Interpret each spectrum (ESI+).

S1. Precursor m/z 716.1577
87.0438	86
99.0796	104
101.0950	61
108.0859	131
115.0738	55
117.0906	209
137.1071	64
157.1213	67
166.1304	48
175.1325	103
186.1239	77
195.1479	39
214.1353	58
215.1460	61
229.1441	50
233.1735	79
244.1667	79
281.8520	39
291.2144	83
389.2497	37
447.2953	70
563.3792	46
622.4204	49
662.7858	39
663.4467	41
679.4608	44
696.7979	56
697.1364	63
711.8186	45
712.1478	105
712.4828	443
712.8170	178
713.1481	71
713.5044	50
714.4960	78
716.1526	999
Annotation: Low-mass fragments fit 137.1071 C8H13N2+, 87.0438 C4H7O2+. tR 570 s.

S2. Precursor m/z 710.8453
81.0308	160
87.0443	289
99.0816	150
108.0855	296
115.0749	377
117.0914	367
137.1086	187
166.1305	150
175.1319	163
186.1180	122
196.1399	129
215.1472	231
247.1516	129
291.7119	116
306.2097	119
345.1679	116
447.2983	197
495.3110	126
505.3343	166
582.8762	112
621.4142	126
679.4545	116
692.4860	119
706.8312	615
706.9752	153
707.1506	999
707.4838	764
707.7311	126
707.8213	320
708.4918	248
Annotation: Low-mass fragments fit 117.0914 C6H13O2+, 87.0443 C4H7O2+. tR 614 s.

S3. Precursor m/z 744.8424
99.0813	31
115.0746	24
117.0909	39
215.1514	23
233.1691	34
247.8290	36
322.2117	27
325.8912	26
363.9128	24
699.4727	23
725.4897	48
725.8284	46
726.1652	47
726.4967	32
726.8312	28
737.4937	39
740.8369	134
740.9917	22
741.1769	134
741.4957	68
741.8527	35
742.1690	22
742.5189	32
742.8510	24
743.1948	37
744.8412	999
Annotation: Precursor loses H2O to 726.8312. Low-mass fragments fit 117.0909 C6H13O2+. tR 624 s.
